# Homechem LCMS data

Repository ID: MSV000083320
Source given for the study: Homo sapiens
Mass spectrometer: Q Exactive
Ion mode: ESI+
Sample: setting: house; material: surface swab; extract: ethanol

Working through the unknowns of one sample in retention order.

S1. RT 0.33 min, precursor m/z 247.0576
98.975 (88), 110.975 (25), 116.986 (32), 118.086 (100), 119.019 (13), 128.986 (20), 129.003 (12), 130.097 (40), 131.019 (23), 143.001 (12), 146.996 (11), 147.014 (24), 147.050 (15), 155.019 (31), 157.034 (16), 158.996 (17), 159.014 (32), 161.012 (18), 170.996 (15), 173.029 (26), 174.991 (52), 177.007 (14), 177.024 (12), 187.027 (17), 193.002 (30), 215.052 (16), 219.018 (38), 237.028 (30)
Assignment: Fragments with one fitting formula: 130.097 C5H12N3O+, 118.086 C5H12NO2+.

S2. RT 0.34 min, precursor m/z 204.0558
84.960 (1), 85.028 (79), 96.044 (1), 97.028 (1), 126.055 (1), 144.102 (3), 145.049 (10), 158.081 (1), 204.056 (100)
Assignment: No annotation.

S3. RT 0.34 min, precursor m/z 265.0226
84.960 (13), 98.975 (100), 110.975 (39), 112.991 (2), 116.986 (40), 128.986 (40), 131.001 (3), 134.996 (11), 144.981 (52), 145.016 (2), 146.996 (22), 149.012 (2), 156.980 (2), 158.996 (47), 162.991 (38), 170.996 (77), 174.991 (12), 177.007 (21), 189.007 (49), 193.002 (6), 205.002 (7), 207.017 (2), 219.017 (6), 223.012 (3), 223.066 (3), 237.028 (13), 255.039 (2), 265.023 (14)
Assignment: Likely calcium adduct ion: CaC7H13O8+.

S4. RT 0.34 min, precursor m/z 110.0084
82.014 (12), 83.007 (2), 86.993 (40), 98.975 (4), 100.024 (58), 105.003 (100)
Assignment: Likely magnesium adduct ion: MgC3H4NO2+.

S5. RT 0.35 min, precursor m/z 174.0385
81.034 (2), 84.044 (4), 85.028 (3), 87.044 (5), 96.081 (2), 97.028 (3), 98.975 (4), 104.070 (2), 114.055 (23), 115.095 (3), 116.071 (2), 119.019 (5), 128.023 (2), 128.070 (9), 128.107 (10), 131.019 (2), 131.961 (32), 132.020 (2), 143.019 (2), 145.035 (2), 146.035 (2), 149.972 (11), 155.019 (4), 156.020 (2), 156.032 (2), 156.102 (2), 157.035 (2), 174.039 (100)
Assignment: Ion formula C5H5N5NaO+; adduct and structure open. This ion alone may not settle the call.

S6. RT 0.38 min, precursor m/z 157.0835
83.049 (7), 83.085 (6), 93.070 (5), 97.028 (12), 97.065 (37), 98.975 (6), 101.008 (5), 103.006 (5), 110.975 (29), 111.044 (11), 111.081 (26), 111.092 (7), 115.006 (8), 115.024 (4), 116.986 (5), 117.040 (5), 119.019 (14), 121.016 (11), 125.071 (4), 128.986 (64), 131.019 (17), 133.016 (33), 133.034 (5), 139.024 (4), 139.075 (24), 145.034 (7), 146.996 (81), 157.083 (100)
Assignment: Fragments with one fitting formula: 111.092 C6H11N2+, 111.044 C6H7O2+, 97.028 C5H5O2+, 83.049 C5H7O+.

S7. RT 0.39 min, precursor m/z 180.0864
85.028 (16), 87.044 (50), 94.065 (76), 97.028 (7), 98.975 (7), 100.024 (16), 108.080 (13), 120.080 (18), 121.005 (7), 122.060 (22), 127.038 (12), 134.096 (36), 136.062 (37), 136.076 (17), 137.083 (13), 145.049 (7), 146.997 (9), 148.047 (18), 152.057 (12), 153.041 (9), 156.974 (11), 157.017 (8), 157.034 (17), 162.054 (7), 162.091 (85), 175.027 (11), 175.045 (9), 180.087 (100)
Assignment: Ion formula C6H14NO5+; adduct and structure open. A better scan would help confirm this.

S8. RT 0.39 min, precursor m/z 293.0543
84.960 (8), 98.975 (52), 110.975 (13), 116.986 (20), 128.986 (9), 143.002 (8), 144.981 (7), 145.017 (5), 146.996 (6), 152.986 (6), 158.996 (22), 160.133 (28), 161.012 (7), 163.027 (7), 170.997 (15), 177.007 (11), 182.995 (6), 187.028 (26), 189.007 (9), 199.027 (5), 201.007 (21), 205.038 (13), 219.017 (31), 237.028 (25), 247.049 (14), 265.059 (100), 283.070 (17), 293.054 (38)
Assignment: Likely calcium adduct ion: CaC9H17O8+.

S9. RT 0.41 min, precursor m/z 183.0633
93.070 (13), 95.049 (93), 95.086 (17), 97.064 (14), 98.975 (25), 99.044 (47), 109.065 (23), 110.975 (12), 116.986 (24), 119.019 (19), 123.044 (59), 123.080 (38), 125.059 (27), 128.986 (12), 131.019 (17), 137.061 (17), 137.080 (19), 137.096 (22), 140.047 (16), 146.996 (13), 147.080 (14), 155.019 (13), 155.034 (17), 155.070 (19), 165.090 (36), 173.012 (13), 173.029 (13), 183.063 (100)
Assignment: Fragments with one fitting formula: 155.070 C8H11O3+, 125.059 C7H9O2+, 123.080 C8H11O+, 123.044 C7H7O2+, 109.065 C7H9O+, 99.044 C5H7O2+, 97.064 C6H9O+, 95.086 C7H11+, 95.049 C6H7O+, 93.070 C7H9+.

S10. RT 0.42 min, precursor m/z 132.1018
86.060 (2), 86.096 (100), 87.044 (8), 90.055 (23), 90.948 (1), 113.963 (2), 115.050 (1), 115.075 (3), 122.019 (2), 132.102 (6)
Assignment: Tentatively Leucine, CC(C)CC(N)C(=O)O or a related isomer (C6H13NO2, [M+H]+). Class: Carboxylic acids and derivatives.
Annotated peaks: 86.096 = C5H12N+; 87.044 = C4H7O2+; 90.055 = C3H8NO2+; 132.102 = precursor
Possible structures for C6H13NO2 [M+H]+ (probability): Leucine, CC(C)CC(N)C(=O)O: 0.54; Isoleucine, CCC(C)C(N)C(=O)O: 0.06; something else: 0.40

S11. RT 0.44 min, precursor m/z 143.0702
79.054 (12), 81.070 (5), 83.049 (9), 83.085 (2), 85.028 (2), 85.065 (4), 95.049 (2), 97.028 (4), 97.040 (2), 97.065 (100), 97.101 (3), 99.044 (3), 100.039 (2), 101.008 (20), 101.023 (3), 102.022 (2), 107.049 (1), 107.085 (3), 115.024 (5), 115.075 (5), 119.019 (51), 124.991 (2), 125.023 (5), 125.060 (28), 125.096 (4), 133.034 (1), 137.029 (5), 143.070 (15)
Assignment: Likely formula C7H10O3 ([M+H]+, ion C7H11O3+).
Annotated peaks: 79.054 = C6H7+; 81.070 = C6H9+; 83.049 = C5H7O+; 85.065 = C5H9O+; 97.028 = C5H5O2+; 97.065 = C6H9O+; 115.075 = C6H11O2+; 125.060 = C7H9O2+; 143.070 = precursor

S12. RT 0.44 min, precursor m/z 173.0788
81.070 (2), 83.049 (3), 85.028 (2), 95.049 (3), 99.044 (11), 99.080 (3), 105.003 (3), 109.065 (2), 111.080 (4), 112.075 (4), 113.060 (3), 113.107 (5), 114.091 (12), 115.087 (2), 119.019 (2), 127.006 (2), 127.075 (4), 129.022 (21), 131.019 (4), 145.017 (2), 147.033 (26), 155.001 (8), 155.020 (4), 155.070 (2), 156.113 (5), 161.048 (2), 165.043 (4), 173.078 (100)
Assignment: Fragments with one fitting formula: 155.070 C8H11O3+, 127.075 C7H11O2+, 115.087 C5H11N2O+, 113.060 C6H9O2+, 111.080 C7H11O+, 99.080 C6H11O+, 99.044 C5H7O2+, 95.049 C6H7O+, 85.028 C4H5O2+.

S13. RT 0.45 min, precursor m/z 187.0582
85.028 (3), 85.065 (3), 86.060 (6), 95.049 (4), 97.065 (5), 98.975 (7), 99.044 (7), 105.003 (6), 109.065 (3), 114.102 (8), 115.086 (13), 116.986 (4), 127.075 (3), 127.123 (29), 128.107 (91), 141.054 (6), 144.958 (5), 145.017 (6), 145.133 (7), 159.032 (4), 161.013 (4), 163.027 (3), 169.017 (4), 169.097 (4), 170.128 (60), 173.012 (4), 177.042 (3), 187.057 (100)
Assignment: Fragments with one fitting formula: 141.054 C7H9O3+, 99.044 C5H7O2+, 97.065 C6H9O+.

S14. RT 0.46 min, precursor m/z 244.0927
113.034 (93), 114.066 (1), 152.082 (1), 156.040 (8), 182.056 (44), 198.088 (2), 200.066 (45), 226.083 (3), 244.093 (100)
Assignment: Tentative composition C9H14N3O5+. A better scan would help confirm this.
Annotated peaks: 113.034 = C4H5N2O2+; 156.040 = C5H6N3O3+; 182.056 = C7H8N3O3+; 200.066 = C7H10N3O4+; 244.093 = precursor

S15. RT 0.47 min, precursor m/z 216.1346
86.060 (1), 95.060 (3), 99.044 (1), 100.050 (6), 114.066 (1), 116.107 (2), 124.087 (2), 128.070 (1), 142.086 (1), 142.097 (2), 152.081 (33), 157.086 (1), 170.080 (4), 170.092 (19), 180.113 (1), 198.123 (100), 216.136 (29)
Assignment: Tentative composition C9H18N3O3+. A better scan would help confirm this.
Annotated peaks: 100.050 = C3H6N3O+; 152.081 = C7H10N3O+; 170.092 = C7H12N3O2+; 198.123 = C9H16N3O2+; 216.136 = precursor

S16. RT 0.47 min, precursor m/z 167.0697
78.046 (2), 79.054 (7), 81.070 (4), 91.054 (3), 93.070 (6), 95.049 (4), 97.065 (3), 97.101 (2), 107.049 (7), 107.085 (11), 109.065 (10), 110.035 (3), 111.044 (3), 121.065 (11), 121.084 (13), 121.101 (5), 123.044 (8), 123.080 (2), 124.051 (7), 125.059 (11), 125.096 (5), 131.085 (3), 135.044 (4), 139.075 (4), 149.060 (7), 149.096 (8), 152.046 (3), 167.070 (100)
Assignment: Mass differences fit H2O to 149.060, C2H2O to 125.059, CH2O2 to 121.065, C2H4O2 to 107.049. Fragments with one fitting formula: 125.059 C7H9O2+, 123.080 C8H11O+, 123.044 C7H7O2+, 121.065 C8H9O+, 111.044 C6H7O2+, 110.035 C4H4N3O+, 109.065 C7H9O+, 107.085 C8H11+, 107.049 C7H7O+, 97.065 C6H9O+, 95.049 C6H7O+, 93.070 C7H9+, 91.054 C7H7+, 81.070 C6H9+, 79.054 C6H7+. Commonly read as 91.054 (benzyl or tropylium), though other structures fit.

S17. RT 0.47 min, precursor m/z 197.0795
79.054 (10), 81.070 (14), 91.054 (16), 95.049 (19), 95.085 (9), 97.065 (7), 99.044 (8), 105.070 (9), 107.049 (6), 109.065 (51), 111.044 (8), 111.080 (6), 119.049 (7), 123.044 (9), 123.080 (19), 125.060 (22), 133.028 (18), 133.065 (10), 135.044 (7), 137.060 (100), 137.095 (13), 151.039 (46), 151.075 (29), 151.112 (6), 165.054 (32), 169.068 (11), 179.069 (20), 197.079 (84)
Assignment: Mass differences fit H2O to 179.069, CH4O to 165.054, C2H6O to 151.039, C2H4O2 to 137.060. Fragments with one fitting formula: 125.060 C7H9O2+, 123.080 C8H11O+, 123.044 C7H7O2+, 111.080 C7H11O+, 111.044 C6H7O2+, 109.065 C7H9O+, 107.049 C7H7O+, 105.070 C8H9+, 99.044 C5H7O2+, 97.065 C6H9O+, 95.085 C7H11+, 95.049 C6H7O+, 91.054 C7H7+, 81.070 C6H9+, 79.054 C6H7+. Commonly read as 91.054 (benzyl or tropylium), though other structures fit.

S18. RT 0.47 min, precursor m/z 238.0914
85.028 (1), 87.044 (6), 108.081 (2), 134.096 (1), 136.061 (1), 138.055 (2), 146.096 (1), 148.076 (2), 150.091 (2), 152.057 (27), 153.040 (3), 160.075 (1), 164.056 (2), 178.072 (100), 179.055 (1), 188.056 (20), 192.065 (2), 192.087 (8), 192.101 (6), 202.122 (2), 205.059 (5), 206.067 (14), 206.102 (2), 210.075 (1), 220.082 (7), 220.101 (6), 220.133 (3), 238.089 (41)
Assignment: Tentative composition C9H12N5O3+.
Annotated peaks: 87.044 = C4H7O2+; 152.057 = C5H6N5O+; 178.072 = C7H8N5O+; 188.056 = C8H6N5O+; 192.087 = C8H10N5O+; 206.067 = C8H8N5O2+; 220.082 = C9H10N5O2+

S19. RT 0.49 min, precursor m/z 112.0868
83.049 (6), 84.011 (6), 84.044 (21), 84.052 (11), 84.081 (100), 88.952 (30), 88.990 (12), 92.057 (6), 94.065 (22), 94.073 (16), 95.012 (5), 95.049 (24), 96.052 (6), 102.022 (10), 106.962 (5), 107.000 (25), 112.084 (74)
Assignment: Likely formula C5H9N3 ([M+H]+, ion C5H10N3+).
